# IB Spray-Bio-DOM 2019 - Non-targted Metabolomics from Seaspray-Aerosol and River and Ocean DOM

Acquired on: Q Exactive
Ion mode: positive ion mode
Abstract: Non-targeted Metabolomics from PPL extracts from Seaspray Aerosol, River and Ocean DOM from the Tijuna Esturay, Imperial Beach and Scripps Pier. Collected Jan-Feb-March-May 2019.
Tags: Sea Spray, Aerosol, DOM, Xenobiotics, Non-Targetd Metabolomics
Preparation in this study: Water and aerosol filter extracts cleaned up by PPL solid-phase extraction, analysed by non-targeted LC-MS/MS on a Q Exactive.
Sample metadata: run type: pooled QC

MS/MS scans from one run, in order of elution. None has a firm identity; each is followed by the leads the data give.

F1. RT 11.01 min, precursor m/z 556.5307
    538.520 / 100 "C34H68NO3+ (loss of H2O)"
    284.296 / 38 "C18H38NO+"
    266.285 / 32 "C18H36N+"
    520.510 / 25 "C34H66NO2+ (loss of 2 H2O)"
    95.086 / 18 "C7H11+"
    81.070 / 16 "C6H9+"
    270.280 / 12 "C17H36NO+"
    109.101 / 11 "C8H13+"
    83.086 / 11 "C6H11+"
    97.101 / 10 "C7H13+"
    89.060 / 9
    90.055 / 9 "C3H8NO2+"
    326.305 / 9 "C20H40NO2+"
    254.285 / 8 "C17H36N+"
    556.537 / 8 "C34H70NO4+ precursor"
    254.248 / 6 "C16H32NO+"
    283.264 / 6 "C18H35O2+"
    252.269 / 6 "C17H34N+"
    133.086 / 5
    123.117 / 5 "C9H15+"
    111.117 / 5 "C8H15+"
    302.305 / 5 "C18H40NO2+"
    309.280 / 4
    311.294 / 4 "C20H39O2+"
    272.259 / 4 "C16H34NO2+"
    199.169 / 4 "C12H23O2+"
    135.117 / 4
    502.494 / 4
    237.222 / 3
    121.101 / 3
    308.294 / 3
    171.138 / 3
    107.086 / 3
    91.058 / 3
    97.065 / 3
    93.070 / 3
A weak lead: Cer 34:0;O3, C34H69NO4, [M+H]+.

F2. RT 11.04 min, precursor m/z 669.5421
    120.066 / 100 "C4H10NO3+"
    159.077 / 69 "C6H11N2O3+"
    409.307 / 29 "C23H41N2O4+"
    308.259 / 25 "C19H34NO2+"
    427.318 / 22 "C23H43N2O5+"
    102.055 / 20 "C4H8NO2+"
    280.264 / 14 "C18H34NO+"
    651.532 / 13 "C38H71N2O6+ (loss of H2O)"
    130.050 / 12 "C5H8NO3+"
    344.280 / 9 "C19H38NO4+"
    233.227 / 8 "C17H29+"
    97.101 / 8 "C7H13+"
    326.270 / 8 "C19H36NO3+"
    251.237 / 8 "C17H31O+"
    95.086 / 7 "C7H11+"
    83.086 / 5 "C6H11+"
    81.070 / 5 "C6H9+"
    109.101 / 5 "C8H13+"
    121.101 / 4 "C9H13+"
    283.264 / 4 "C18H35O2+"
    135.117 / 4 "C10H15+"
    123.117 / 4
    111.117 / 3
    312.298 / 3
    284.267 / 3
    311.297 / 3
    149.133 / 3
    137.133 / 3
    391.296 / 2
    177.087 / 2
[M+H]+ of C38H72N2O7; a weak lead is CC(C)CCCCCCCCCCCC(=O)OC(CCCCCCCCCCCC(C)C)CC(=O)NCC(=O)NC(C(=O)O)C(C)O or something close to it. Likely class: Carboxylic acids and derivatives.
Chance of each structure for C38H72N2O7 [M+H]+: CC(C)CCCCCCCCCCCC(=O)OC(CCCCCCCCCCCC(C)C)CC(=O)NCC(=O)NC(C(=O)O)C(C)O: 0.16 | none of these: 0.84

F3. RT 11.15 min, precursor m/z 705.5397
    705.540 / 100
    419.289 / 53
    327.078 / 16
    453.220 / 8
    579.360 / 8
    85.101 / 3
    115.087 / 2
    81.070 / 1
Candidate ion formulas, none certain: C39H74N2NaO7+ 0.14. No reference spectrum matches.

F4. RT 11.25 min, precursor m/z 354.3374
    95.086 / 100 "C7H11+"
    97.101 / 95 "C7H13+"
    83.086 / 92 "C6H11+"
    81.070 / 84 "C6H9+"
    103.075 / 73 "C5H11O2+"
    87.044 / 64 "C4H7O2+"
    354.337 / 55 "C22H44NO2+ precursor"
    319.301 / 54
    131.089 / 51
    85.101 / 48 "C6H13+"
    109.101 / 48 "C8H13+"
    95.016 / 45
    111.117 / 43 "C8H15+"
    93.037 / 34
    337.314 / 33
    145.087 / 32
    79.021 / 32
    331.305 / 32
    117.054 / 31
    89.060 / 26
    113.929 / 24
    117.073 / 24
    115.076 / 22 "C6H11O2+"
Ion formula probably C22H44NO2+.

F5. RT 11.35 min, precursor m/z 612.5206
    90.055 / 100 "C3H8NO2+"
    326.269 / 25 "C19H36NO3+"
    340.285 / 17 "C20H38NO3+"
    121.101 / 5 "C9H13+"
    344.281 / 5 "C19H38NO4+"
    135.117 / 5 "C10H15+"
    283.264 / 5 "C18H35O2+"
    255.232 / 5 "C16H31O2+"
    97.101 / 4 "C7H13+"
    81.070 / 4 "C6H9+"
    83.086 / 4 "C6H11+"
    358.296 / 4
    95.086 / 4
    237.222 / 3
    266.248 / 3
    109.101 / 2
    149.133 / 2
    284.266 / 2
    308.259 / 2
    115.087 / 2
Ion formula probably C36H70NO6+.

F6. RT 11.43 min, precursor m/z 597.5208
    115.087 / 100 "C5H11N2O+"
    90.055 / 29 "C3H8NO2+"
    597.522 / 27 "C35H69N2O5+ precursor"
    337.286 / 25 "C20H37N2O2+"
    355.296 / 13 "C20H39N2O3+"
    116.071 / 11 "C5H10NO2+"
    326.270 / 9 "C19H36NO3+"
    338.269 / 8 "C20H36NO3+"
    351.301 / 7 "C21H39N2O2+"
    340.285 / 7 "C20H38NO3+"
    83.086 / 6 "C6H11+"
    109.101 / 5 "C8H13+"
    319.274 / 5 "C20H35N2O+"
    135.117 / 5 "C10H15+"
    95.086 / 5 "C7H11+"
    121.101 / 5 "C9H13+"
    97.102 / 4 "C7H13+"
    81.070 / 4
    369.313 / 4
    237.221 / 4
    113.071 / 3
    199.095 / 3
    93.070 / 3
    358.296 / 2
    291.283 / 2
    344.280 / 2
    107.086 / 2
    123.117 / 2
    85.101 / 2
    336.077 / 2
    252.276 / 2
Ion C35H69N2O5+, likely [M+H]+ of C35H68N2O5; structure open. Likely class: Carboxylic acids and derivatives.
Chance of each structure for C35H68N2O5 [M+H]+: CCCCCCCCCCCCC(CC(=O)NC(CCCN)C(=O)O)OC(=O)CCCCCCCCCCCC(C)C (in silico): 0.07 | CC(C)CCCCCCCCCCCC(=O)OC(CCCCCCCCCC(C)C)CC(=O)NC(CCCN)C(=O)O (in silico): 0.05 | none of these: 0.88

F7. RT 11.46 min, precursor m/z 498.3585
    107.049 / 100 "C7H7O+"
    163.112 / 54 "C11H15O+"
    285.149 / 49 "C18H21O3+"
    247.170 / 40 "C16H23O2+"
    219.175 / 37 "C15H23O+"
    229.086 / 21 "C14H13O3+"
    191.107 / 20 "C12H15O2+"
    341.211 / 17 "C22H29O3+ (loss of C9H19NO)"
    369.207 / 12 "C23H29O4+ (loss of C8H19N)"
    498.360 / 8 "C31H48NO4+ precursor"
    425.269 / 8 "C27H37O4+ (loss of C4H11N)"
    171.014 / 5
    135.044 / 3
    313.141 / 3
    97.065 / 3
    447.350 / 3
    149.132 / 2
    365.223 / 2
    210.968 / 2
    196.923 / 2
Ion C31H48NO4+, likely [M+NH4]+ of C31H44O4; structure open.

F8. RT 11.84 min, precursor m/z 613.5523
    90.055 / 100 "C3H8NO2+"
    326.270 / 64 "C19H36NO3+"
    344.280 / 28 "C19H38NO4+"
    81.070 / 7 "C6H9+"
    97.101 / 6 "C7H13+"
    266.248 / 6 "C17H32NO+"
    95.086 / 6 "C7H11+"
    83.086 / 6 "C6H11+"
    340.286 / 5 "C20H38NO3+"
    149.133 / 5 "C11H17+"
    121.101 / 5 "C9H13+"
    115.087 / 5 "C5H11N2O+"
    135.117 / 5 "C10H15+"
    237.222 / 5 "C16H29O+"
    219.211 / 4 "C16H27+"
    123.117 / 4 "C9H15+"
    111.117 / 4 "C8H15+"
    294.243 / 4
    109.101 / 4
    283.264 / 3
    255.232 / 3
    284.265 / 3
    89.060 / 3
    85.101 / 3
    137.133 / 3
    256.235 / 3
    133.086 / 3
    93.070 / 2
    107.085 / 2
    281.326 / 2
    297.869 / 2
[M+NH4]+ of C36H69NO5; a weak lead is 2-(3-hexadecanoyloxyoctadecanoylamino)acetic acid, CCCCCCCCCCCCCCCC(=O)OC(CCCCCCCCCCCCCCC)CC(=O)NCC(=O)O or something close to it. Likely class: Carboxylic acids and derivatives.

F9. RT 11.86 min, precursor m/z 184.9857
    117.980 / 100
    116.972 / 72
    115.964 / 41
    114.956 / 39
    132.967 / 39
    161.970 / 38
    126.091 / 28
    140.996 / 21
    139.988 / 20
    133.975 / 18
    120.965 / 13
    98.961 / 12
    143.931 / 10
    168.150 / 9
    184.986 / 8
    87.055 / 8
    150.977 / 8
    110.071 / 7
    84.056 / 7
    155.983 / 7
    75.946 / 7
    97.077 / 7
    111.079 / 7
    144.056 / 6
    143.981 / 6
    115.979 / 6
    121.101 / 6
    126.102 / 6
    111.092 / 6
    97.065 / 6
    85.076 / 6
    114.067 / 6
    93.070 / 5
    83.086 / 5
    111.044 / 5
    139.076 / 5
Likely inorganic or metal-containing ion.

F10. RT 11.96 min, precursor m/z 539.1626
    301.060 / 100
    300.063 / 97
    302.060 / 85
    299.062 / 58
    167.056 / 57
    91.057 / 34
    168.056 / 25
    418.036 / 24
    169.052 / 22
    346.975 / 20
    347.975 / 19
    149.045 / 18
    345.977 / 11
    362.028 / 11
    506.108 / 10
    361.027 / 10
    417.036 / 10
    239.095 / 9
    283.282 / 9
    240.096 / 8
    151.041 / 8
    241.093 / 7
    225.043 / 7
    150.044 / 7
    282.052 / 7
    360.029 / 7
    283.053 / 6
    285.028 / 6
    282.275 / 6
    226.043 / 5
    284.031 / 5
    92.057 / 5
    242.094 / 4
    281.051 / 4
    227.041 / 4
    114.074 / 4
Low-mass fragments fit 168.056 C10H6N3+, 149.045 C5H9O5+. No confident formula. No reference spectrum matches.

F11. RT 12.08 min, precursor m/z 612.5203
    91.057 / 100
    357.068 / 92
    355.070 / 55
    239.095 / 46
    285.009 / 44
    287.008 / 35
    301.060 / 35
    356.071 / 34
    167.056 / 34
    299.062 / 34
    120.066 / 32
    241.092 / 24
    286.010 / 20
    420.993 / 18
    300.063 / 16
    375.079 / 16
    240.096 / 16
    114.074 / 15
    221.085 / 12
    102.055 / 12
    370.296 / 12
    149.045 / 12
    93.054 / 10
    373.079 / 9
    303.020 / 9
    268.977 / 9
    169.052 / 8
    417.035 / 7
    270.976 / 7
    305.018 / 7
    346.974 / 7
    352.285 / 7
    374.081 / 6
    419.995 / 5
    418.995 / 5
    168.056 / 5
Low-mass fragments fit 168.056 C10H6N3+, 149.045 C5H9O5+, 120.066 C4H10NO3+, 102.055 C4H8NO2+, 93.054 C3H9O3+. No confident formula. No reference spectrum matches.

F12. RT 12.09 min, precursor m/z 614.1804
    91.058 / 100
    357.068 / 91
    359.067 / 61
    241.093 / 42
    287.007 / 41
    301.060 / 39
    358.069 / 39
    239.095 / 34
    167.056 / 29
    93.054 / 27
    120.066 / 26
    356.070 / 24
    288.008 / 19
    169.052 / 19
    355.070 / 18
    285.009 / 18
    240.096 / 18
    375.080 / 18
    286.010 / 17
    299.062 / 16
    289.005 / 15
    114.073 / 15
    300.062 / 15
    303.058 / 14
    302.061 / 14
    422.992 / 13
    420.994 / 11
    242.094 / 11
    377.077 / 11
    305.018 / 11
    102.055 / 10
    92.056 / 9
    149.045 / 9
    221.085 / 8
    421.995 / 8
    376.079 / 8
Low-mass fragments fit 120.066 C4H10NO3+, 102.055 C4H8NO2+, 93.054 C3H9O3+. No confident formula. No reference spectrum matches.

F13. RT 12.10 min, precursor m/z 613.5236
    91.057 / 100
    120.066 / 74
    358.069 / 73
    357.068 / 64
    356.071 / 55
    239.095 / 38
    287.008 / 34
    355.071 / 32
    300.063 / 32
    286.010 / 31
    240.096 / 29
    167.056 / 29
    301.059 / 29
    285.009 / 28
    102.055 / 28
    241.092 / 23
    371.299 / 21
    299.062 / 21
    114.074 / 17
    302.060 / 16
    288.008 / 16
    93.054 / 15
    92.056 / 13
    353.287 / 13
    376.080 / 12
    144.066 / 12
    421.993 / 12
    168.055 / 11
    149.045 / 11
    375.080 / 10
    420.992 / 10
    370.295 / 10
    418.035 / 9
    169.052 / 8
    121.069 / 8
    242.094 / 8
Low-mass fragments fit 149.045 C5H9O5+, 144.066 C6H10NO3+, 120.066 C4H10NO3+, 102.055 C4H8NO2+, 93.054 C3H9O3+. No confident formula. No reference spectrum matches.

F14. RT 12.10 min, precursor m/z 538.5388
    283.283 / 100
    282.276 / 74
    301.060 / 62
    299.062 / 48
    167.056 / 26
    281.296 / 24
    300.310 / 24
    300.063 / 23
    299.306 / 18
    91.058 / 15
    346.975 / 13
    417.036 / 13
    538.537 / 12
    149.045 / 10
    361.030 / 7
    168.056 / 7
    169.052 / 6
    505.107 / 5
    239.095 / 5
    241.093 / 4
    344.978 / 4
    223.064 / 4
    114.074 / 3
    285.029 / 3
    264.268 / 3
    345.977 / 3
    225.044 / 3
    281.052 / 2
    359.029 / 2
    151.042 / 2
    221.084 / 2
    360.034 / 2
Composition C34H69N2O2+; not identified further. What was isolated is the M+1 isotope of that ion.

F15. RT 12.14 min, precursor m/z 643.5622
    90.055 / 100 "C3H8NO2+"
    340.285 / 75 "C20H38NO3+"
    358.295 / 20 "C20H40NO4+"
    81.070 / 6 "C6H9+"
    95.086 / 6 "C7H11+"
    121.102 / 5 "C9H13+"
    280.264 / 5 "C18H34NO+"
    120.066 / 5 "C4H10NO3+"
    233.227 / 5 "C17H29+"
    97.102 / 5 "C7H13+"
    135.117 / 4
    251.238 / 4
    83.086 / 4
    109.101 / 3
    308.258 / 3
    149.133 / 3
    370.294 / 3
    123.117 / 3
    107.085 / 2
    111.117 / 2
Ion formula probably C37H75N2O6+.
